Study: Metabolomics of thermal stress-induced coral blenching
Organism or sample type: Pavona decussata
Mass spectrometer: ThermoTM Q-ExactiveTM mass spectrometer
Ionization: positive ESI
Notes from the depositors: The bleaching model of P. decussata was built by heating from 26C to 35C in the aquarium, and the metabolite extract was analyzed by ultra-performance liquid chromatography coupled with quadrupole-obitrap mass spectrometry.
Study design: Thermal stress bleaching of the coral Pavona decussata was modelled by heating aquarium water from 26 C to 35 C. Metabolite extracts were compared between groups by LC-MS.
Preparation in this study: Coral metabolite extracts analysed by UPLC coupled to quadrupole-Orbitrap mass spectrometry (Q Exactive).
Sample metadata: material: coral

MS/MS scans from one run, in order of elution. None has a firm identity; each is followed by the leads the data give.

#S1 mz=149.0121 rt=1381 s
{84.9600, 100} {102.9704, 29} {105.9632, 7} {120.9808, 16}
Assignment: Likely calcium adduct ion: CaC3H9O4+.

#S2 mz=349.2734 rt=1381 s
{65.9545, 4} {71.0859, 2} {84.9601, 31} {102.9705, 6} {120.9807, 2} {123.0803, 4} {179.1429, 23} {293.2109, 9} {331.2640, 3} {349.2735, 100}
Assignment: Precursor loses H2O to 331.2640, C4H8 to 293.2109. Ion C22H37O3+, likely [M+H]+ of C22H36O3; structure open.

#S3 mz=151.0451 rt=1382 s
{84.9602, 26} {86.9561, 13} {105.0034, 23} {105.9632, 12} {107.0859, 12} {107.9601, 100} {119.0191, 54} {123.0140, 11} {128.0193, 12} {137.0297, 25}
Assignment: Precursor loses C2H4 to 123.0140, CH4O to 119.0191, C2H6O to 105.0034.

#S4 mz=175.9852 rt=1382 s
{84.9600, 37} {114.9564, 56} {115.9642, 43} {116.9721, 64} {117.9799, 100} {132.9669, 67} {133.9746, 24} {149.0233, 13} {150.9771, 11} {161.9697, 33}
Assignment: Likely inorganic or metal-containing ion.

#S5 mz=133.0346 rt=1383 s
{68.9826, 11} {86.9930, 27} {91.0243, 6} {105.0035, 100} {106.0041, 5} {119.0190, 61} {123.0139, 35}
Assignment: Likely magnesium adduct ion: MgC3H9O4+.

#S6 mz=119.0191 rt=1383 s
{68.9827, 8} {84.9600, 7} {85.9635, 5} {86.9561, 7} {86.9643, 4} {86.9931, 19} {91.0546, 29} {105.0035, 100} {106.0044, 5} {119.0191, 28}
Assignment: Likely magnesium adduct ion: MgC2H7O4+.

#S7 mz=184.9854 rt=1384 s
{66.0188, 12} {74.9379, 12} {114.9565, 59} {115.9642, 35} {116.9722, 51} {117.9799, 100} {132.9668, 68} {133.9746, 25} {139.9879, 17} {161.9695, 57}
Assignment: Likely inorganic or metal-containing ion.

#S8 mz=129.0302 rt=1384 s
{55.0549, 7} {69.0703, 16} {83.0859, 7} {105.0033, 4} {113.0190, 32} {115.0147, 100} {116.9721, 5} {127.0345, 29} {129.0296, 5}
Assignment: No annotation.
